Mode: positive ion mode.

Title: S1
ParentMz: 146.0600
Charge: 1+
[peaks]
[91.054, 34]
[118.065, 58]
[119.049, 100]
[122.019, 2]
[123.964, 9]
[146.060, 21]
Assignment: Composition C9H8NO+; not identified further. This scan alone may not settle the call. Elutes at 179 s.
Peaks: 91.054: C7H7+ | 118.065: C8H8N+ | 119.049: C8H7O+ | 146.060: C9H8NO+ (precursor)

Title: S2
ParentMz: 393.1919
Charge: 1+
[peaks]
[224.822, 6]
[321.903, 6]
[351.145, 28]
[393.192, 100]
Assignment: Tentative composition C22H25N4O3+. Elutes at 175 s.
Peaks: 351.145: C19H19N4O3+ | 393.192: C22H25N4O3+ (precursor)

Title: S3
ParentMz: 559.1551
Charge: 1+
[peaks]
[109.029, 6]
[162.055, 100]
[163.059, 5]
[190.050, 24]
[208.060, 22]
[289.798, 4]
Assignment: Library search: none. Candidate ion formulas, none certain: C26H27N2O12+ 0.29. By mass alone: 109.029 C6H5O2+. Elutes at 181 s.

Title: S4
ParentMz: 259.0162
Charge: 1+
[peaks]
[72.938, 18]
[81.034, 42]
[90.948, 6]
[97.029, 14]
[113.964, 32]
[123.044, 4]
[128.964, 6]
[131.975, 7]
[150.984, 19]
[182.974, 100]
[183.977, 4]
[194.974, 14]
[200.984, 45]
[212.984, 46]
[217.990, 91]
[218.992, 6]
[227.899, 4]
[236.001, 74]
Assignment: Reads as inorganic or metal-containing ion. Elutes at 178 s.

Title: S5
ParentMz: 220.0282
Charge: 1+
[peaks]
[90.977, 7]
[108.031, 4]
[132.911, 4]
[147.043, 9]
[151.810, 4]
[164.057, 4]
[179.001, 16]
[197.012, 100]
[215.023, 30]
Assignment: Reads as metal adduct ion. Elutes at 179 s.

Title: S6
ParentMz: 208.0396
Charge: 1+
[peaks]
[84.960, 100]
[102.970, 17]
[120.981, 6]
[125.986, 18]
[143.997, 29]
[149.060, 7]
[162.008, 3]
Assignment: Probably not a sample metabolite as such: calcium adduct ion, CaC7H10N3O2+. Elutes at 182 s.

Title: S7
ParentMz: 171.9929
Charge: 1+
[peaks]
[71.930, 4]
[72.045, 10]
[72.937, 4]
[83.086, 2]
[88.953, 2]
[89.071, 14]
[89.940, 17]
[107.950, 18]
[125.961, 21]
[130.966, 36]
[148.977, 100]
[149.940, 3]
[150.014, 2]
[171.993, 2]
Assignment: Reads as inorganic or metal-containing ion. Elutes at 171 s.

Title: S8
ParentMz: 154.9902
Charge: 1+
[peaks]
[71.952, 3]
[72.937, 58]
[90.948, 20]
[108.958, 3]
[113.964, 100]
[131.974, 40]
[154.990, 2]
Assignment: Reads as inorganic or metal-containing ion. Elutes at 168 s.

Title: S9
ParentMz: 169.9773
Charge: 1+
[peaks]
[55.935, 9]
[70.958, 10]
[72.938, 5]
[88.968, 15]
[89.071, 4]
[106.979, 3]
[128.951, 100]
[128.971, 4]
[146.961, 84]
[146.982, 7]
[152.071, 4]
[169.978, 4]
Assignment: Reads as inorganic or metal-containing ion. Elutes at 180 s.

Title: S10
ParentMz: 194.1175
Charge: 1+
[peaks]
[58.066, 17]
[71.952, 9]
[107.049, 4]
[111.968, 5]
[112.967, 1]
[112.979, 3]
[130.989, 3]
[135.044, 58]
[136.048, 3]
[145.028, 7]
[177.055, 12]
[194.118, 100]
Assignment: C11H16NO2+; most likely C11H16NO2 as [M]+. No structure assigned. Elutes at 176 s.
Peaks: 58.066: C3H8N+ | 107.049: C7H7O+ | 135.044: C8H7O2+ | 194.118: C11H16NO2+ (precursor)
Candidates for C11H16NO2 [M]+, with the chance of each: 0.48 (4-carboxyphenyl)methyl-trimethylazanium, C[N+](C)(C)Cc1ccc(C(=O)O)cc1 | 0.03 (3-carboxyphenyl)methyl-trimethylazanium, C[N+](C)(C)Cc1cccc(C(=O)O)c1 | 0.49 not listed

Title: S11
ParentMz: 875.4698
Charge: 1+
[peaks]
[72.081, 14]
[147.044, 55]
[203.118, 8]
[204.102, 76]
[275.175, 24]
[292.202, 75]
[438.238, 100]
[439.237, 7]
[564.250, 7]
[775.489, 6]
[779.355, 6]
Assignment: Tentative composition C50H63N6O8+. Elutes at 177 s.
Peaks: 72.081: C4H10N+ | 147.044: C9H7O2+ | 203.118: C12H15N2O+ | 204.102: C12H14NO2+ | 275.175: C16H23N2O2+ | 292.202: C16H26N3O2+ | 438.238: C25H32N3O4+ | 439.237: C29H31N2O2+ | 564.250: C34H34N3O5+ | 775.489: C47H63N6O4+

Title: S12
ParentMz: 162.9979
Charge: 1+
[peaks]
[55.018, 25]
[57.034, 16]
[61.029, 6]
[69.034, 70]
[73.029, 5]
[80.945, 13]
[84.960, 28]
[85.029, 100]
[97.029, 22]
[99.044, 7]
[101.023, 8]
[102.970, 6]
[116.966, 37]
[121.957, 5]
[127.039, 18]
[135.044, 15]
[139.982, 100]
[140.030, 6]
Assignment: Reads as inorganic or metal-containing ion. This scan alone may not settle the call. Elutes at 174 s.

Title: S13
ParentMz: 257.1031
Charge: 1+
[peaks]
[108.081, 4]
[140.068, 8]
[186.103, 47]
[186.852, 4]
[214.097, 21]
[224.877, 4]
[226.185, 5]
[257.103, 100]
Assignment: Likely Lumiflavin, Cc1cc2nc3c(O)nc(=O)nc-3n(C)c2cc1C (C13H12N4O2, [M+H]+). Class: Pteridines and derivatives. Elutes at 172 s.
Peaks: 108.081: C7H10N+ | 186.103: C11H12N3+ | 214.097: C12H12N3O+ | 257.103: C13H13N4O2+ (precursor)
Candidates for C13H12N4O2 [M+H]+, with the chance of each: 0.80 Lumiflavin, Cc1cc2nc3c(O)nc(=O)nc-3n(C)c2cc1C | 0.20 not listed

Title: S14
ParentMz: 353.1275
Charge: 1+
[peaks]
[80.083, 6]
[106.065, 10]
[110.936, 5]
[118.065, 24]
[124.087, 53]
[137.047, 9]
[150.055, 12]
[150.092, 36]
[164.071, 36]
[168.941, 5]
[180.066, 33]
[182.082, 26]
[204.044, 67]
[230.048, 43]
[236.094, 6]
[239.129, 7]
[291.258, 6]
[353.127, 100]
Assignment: C15H21N4O4S+; most likely C15H20N4O4S as [M+H]+. No structure assigned. Elutes at 177 s.
Peaks: 106.065: C7H8N+ | 118.065: C8H8N+ | 124.087: C6H10N3+ | 137.047: C7H7NO2+• | 150.055: C8H8NO2+ | 150.092: C9H12NO+ | 164.071: C9H10NO2+ | 180.066: C9H10NO3+ | 182.082: C9H12NO3+ | 230.048: C9H12NO4S+ | 239.129: C14H15N4+ | 353.127: C15H21N4O4S+ (precursor)
Candidates for C15H20N4O4S [M+H]+, with the chance of each: 0.48 Cc1cc(C)nc(NS(=O)(=O)c2ccc(NCC(O)CO)cc2)n1 | 0.19 Cc1cc(NS(=O)(=O)c2ccc(NCC(O)CO)cc2)nc(C)n1 | 0.33 not listed

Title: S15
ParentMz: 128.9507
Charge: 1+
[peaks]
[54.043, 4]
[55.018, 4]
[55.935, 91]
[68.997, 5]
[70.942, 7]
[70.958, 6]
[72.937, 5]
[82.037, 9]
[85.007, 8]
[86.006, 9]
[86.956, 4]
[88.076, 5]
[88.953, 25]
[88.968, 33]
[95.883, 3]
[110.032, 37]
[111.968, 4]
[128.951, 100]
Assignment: Reads as inorganic or metal-containing ion. Elutes at 170 s.

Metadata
Mass spectrometer: Q Exactive
Preparation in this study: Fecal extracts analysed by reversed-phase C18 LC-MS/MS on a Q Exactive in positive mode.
Run type: medium control
Data set: ONR Primary - Rat - fecal
Accession: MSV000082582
